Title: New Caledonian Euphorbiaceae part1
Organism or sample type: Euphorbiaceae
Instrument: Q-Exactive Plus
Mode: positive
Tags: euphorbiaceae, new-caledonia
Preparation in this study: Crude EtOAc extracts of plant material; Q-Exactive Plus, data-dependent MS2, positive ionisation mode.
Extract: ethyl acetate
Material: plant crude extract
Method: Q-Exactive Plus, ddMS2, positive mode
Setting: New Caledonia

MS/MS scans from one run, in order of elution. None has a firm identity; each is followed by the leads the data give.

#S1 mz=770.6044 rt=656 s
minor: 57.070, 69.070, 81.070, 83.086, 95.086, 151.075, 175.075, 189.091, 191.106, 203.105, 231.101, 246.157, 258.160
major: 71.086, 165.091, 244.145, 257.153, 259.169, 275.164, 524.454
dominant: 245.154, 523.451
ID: Small ions: 95.086 C7H11+, 83.086 C6H11+, 81.070 C6H9+, 71.086 C5H11+, 69.070 C5H9+, 57.070 C4H9+.

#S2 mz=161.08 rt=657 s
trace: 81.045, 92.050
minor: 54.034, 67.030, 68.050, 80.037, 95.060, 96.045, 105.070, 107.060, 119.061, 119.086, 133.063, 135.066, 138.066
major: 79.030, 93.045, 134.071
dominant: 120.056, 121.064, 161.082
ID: Small ions: 107.060 C6H7N2+, 96.045 C5H6NO+, 95.060 C5H7N2+, 93.045 C5H5N2+, 92.050 C6H6N+, 79.030 C4H3N2+, 68.050 C4H6N+, 67.030 C3H3N2+, 54.034 C3H4N+.

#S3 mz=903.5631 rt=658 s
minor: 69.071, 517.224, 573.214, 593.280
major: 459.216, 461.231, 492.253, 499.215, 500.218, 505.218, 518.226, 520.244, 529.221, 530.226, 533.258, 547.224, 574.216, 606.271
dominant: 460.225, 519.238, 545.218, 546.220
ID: Small ions: 69.071 C5H9+.

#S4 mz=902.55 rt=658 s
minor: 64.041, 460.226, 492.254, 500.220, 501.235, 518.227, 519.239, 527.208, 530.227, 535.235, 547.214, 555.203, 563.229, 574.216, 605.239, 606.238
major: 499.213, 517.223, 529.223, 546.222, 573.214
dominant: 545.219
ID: Likely formula C55H72N4O7 ([M+H]+, ion C55H73N4O7+). What was isolated is the M+1 isotope of that ion. Estimated probability 0.81.

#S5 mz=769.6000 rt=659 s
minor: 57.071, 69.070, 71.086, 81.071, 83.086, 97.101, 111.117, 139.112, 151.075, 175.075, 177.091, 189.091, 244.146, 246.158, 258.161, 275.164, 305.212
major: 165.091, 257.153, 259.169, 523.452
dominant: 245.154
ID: Small ions: 111.117 C8H15+, 97.101 C7H13+, 83.086 C6H11+, 81.071 C6H9+, 71.086 C5H11+, 69.070 C5H9+, 57.071 C4H9+.

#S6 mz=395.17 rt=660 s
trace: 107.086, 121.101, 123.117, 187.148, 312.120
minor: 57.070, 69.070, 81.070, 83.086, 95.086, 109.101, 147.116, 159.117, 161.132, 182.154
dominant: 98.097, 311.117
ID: Small ions: 161.132 C12H17+, 147.116 C11H15+, 109.101 C8H13+, 98.097 C6H12N+, 95.086 C7H11+, 83.086 C6H11+, 81.070 C6H9+, 69.070 C5H9+, 57.070 C4H9+.
